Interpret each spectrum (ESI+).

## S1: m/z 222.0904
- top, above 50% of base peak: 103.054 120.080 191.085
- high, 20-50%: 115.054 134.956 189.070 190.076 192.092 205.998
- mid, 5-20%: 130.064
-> Candidate ion formulas, none certain: C15H12NO+ 0.86. Top candidate: [M+H]+ of C15H11NO. Assuming C15H12NO+: assigned ions: 130.064 C9H8N+, 115.054 C9H7+, 103.054 C8H7+. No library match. tR 7.0 min.

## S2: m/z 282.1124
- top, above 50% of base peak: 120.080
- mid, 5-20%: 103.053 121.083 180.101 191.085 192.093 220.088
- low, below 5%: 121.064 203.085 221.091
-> Reads as calcium adduct ion (CaC13H22O4+). (p = 0.56). tR 7.0 min.

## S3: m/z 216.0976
- top, above 50% of base peak: 115.053 [C9H7+ (loss of C4H7NO2)] 128.061 143.085 [C11H11+ (loss of C2H3NO2)] 170.096 [C12H12N+ (loss of CH2O2)]
- high, 20-50%: 129.068 [C10H9+ (loss of C3H5NO2)] 142.065 [C10H8N+ (loss of C3H6O2)]
- mid, 5-20%: 116.059 153.069 [C12H9+ (loss of CH5NO2)] 155.062 168.081 [C12H10N+ (loss of CH4O2)]
-> C13H14NO2+; most likely C13H13NO2 as [M+H]+. No structure assigned. (p = 0.78). tR 7.0 min.

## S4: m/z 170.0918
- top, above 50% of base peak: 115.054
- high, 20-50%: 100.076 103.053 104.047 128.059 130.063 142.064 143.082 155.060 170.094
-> Ion formula probably C7H12N3O2+. This scan alone may not settle the call. Some main peaks are unassigned, so the spectrum may be mixed. tR 7.1 min.

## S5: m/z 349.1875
- top, above 50% of base peak: 220.112 [C16H14N+ (loss of C6H11NO2)] 349.191 [C22H25N2O2+ precursor]
- high, 20-50%: 286.159 [C21H20N+ (loss of CH5NO2)] 304.169 [C21H22NO+ (loss of CH3NO)]
- mid, 5-20%: 130.086 [C6H12NO2+] 219.104 221.115 232.112 [C17H14N+ (loss of C5H11NO2)] 272.127 305.173
-> Ion formula probably C22H25N2O2+. (p = 0.63). tR 7.1 min.

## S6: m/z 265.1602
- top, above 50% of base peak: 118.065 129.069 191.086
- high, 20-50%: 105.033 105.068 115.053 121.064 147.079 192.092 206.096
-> Formula: undetermined. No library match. tR 7.3 min.

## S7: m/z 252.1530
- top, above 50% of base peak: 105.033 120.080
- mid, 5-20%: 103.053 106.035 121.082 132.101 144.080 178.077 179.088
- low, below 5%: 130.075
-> Candidate ion formulas, none certain: C9H22N3O5+ 0.10. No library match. tR 7.3 min.

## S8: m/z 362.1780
- top, above 50% of base peak: 195.063 [C10H11O4+ (loss of C6H17NO4)] 281.100 [C14H17O6+ (loss of C2H11NO2)]
- mid, 5-20%: 124.990 155.070 [C8H11O3+]
- low, below 5%: 109.025 143.000 173.081 229.039 297.064
-> Tentatively CC1CC(=O)OC(C)CC(=O)OC(C)CC(=O)OC(C)CC(=O)O1 (C16H24O8, [M+NH4]+). This ion alone may not settle the call. (p = 0.64). tR 7.6 min.

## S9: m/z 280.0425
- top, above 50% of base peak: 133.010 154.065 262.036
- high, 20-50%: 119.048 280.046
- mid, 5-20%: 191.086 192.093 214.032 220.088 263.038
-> Candidate ion formulas, none certain: C13H14NO2S2+ 0.10. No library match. tR 7.6 min.

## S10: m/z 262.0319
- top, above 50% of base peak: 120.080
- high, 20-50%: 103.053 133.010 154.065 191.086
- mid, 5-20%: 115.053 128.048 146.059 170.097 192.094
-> Candidate ion formulas, none certain: C13H12NOS2+ 0.27. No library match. tR 7.6 min.

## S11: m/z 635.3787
- top, above 50% of base peak: 133.085 [C6H13O3+] 177.112 [C8H17O4+]
- high, 20-50%: 102.066 124.080 146.093 155.098 168.106 199.125 221.138 [C10H21O5+]
- mid, 5-20%: 144.076
-> [M+H]+ of C28H58O15; probably HO-PEG14-OH, OCCOCCOCCOCCOCCOCCOCCOCCOCCOCCOCCOCCOCCOCCO or a near isomer. Class: Organooxygen compounds. (p = 0.88). tR 7.6 min.
Structure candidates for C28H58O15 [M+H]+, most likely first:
HO-PEG14-OH, OCCOCCOCCOCCOCCOCCOCCOCCOCCOCCOCCOCCOCCOCCO 43%
something else 57%

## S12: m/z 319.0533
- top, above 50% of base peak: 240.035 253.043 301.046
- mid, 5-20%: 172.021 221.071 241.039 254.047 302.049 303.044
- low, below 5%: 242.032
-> Candidate ion formulas, none certain: C9H16N2NaO7S+ 0.34. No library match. tR 7.7 min.

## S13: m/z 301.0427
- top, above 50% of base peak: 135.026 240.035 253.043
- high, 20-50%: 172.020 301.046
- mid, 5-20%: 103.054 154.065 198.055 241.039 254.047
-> Formula: undetermined. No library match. tR 7.7 min.

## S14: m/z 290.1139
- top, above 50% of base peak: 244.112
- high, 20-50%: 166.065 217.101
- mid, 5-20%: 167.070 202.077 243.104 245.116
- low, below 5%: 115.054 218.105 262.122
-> Reads as calcium adduct ion (CaC15H22O3+). (p = 0.67). tR 7.8 min.

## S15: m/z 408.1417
- top, above 50% of base peak: 105.032 [C7H5O+] 200.107 [C13H14NO+]
- high, 20-50%: 140.070 [C7H10NO2+] 172.076 [C11H10NO+] 172.112 [C12H14N+] 198.091 [C13H12NO+] 227.094 244.098 [C14H14NO3+ (loss of C9H8O3)] 245.104 372.124 [C23H18NO4+ (loss of 2 H2O)]
-> C23H22NO6+; most likely C23H21NO6 as [M+H]+. No structure assigned. (p = 0.75). tR 7.8 min.

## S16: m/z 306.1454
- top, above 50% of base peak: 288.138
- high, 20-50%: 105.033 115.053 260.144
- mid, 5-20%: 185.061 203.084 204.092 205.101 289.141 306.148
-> Candidate ion formulas, none certain: C20H20NO2+ 0.90; C12H24N3O4S+ 0.09. Top candidate: [M+H]+ of C20H19NO2. Assuming C20H20NO2+: main product ions: 288.138 C20H18NO+, 260.144 C19H18N+, 205.101 C16H13+, 203.084 C16H11+, 115.053 C9H7+, 105.033 C7H5O+. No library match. tR 7.8 min.

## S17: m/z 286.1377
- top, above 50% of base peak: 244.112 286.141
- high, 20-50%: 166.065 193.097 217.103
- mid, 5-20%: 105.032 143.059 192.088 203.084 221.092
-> Ion formula probably C15H21NNaO3+. This ion alone may not settle the call. tR 7.8 min.

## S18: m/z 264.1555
- top, above 50% of base peak: 115.053 [C9H7+ (loss of C6H15NO3)] 146.118 [C7H16NO2+ (loss of C8H6O)]
- high, 20-50%: 120.079 [C8H10N+ (loss of C7H12O3)] 203.085 204.138 [C13H18NO+ (loss of C2H4O2)]
- mid, 5-20%: 178.077 191.086 193.100 [C15H13+ (loss of H9NO3)] 204.094 205.101
-> C15H22NO3+; most likely C15H21NO3 as [M+H]+. No structure assigned. This scan alone may not settle the call. (p = 0.83). tR 7.8 min.

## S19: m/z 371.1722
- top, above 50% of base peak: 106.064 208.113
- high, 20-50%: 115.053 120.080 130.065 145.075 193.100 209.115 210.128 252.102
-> Candidate ion formulas, none certain: C19H23N4O4+ 0.09. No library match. tR 7.9 min.

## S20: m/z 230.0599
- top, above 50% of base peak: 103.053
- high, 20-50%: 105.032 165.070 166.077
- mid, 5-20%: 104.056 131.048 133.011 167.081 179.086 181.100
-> Candidate ion formulas, none certain: C13H12NOS+ 0.56. Top candidate: [M+H]+ of C13H11NOS. Assuming C13H12NOS+: fragment formulas: 165.070 C13H9+, 133.011 C8H5S+, 131.048 C9H7O+, 105.032 C7H5O+, 103.053 C8H7+. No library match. tR 7.9 min.

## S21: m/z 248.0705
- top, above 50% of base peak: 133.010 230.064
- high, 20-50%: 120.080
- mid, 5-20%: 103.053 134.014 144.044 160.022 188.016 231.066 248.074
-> Candidate ion formulas, none certain: C13H14NO2S+ 0.25. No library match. tR 8.0 min.

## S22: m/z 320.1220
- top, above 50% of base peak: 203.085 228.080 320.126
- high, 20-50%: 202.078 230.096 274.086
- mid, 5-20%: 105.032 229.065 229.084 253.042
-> Reads as metal adduct ion. (p = 0.54). tR 8.0 min.

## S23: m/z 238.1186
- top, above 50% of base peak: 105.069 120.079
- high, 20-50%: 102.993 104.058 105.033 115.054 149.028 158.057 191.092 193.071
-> Ion formula probably C14H17NNaO+. This ion alone may not settle the call. Some main peaks are unassigned, so the spectrum may be mixed. tR 8.0 min.

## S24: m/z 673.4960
- top, above 50% of base peak: 133.085 326.244
- high, 20-50%: 102.066 [C3H8N3O+] 124.080 439.327
- mid, 5-20%: 146.094 177.112 196.133 [C11H18NO2+] 213.160 [C11H21N2O2+] 327.247
-> [M+H]+ of C37H64N6O5; a weak lead is CNC(C(=O)NC(C(=O)N(C)C(C(=O)N(C)C(C(=O)N(C)C(C(=O)NCCc1ccccc1)C(C)C)C(C)C)C(C)C)C(C)C)C(C)C or something close to it. Class: Carboxylic acids and derivatives. (p = 0.52). tR 8.0 min.
Structure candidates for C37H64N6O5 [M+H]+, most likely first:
CNC(C(=O)NC(C(=O)N(C)C(C(=O)N(C)C(C(=O)N(C)C(C(=O)NCCc1ccccc1)C(C)C)C(C)C)C(C)C)C(C)C)C(C)C 32%
something else 68%

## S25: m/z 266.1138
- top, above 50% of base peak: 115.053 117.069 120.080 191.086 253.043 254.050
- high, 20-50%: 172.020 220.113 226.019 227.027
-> Ion formula probably C17H16NO2+. This scan alone may not settle the call. Some main peaks are unassigned, so the spectrum may be mixed. tR 8.0 min.

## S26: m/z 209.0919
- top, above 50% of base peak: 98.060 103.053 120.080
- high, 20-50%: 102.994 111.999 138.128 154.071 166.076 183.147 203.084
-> Candidate ion formulas, none certain: C10H13N2O3+ 0.31. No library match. tR 8.0 min.

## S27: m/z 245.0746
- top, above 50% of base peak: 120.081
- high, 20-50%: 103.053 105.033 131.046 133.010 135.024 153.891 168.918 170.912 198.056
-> Formula: undetermined. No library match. tR 8.1 min.

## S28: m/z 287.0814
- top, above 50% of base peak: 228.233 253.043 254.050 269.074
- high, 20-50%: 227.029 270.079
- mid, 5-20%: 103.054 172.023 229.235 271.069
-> Candidate ion formulas, none certain: C9H16N2NaO7+ 0.24. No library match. tR 8.1 min.

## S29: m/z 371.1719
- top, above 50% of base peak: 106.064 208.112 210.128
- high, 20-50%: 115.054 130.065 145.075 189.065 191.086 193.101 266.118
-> Candidate ion formulas, none certain: C24H23N2O2+ 0.73; C16H27N4O4S+ 0.10. Top candidate: [M+H]+ of C24H22N2O2. Assuming C24H23N2O2+: fragment formulas: 266.118 C17H16NO2+, 210.128 C15H16N+, 208.112 C15H14N+, 193.101 C15H13+, 191.086 C15H11+, 189.065 C10H9N2O2+, 145.075 C9H9N2+, 130.065 C9H8N+, 115.054 C9H7+, 106.064 C7H8N+. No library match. tR 8.2 min.

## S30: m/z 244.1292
- top, above 50% of base peak: 143.085 [C11H11+ (loss of C4H7NO2)] 156.093 170.097 [C12H12N+ (loss of C3H6O2)] 171.117 [C13H15+ (loss of C2H3NO2)] 198.128 [C14H16N+ (loss of CH2O2)]
- high, 20-50%: 157.099 [C12H13+ (loss of C3H5NO2)] 168.080 [C12H10N+ (loss of C3H8O2)] 182.098 183.104 244.133 [C15H18NO2+ precursor]
-> C15H18NO2+; most likely C15H17NO2 as [M+H]+. No structure assigned. (p = 0.73). tR 8.5 min.

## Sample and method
Organism or sample type: Photorhabdus or Xenorhabdus
MS platform: impact
Preparation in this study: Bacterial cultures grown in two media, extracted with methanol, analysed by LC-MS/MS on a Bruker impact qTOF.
Extract: methanol
Method: Bruker impact qTOF LC-MS/MS
Material: bacterial culture extract
Title: PhotoXeno Thai screen
Tags: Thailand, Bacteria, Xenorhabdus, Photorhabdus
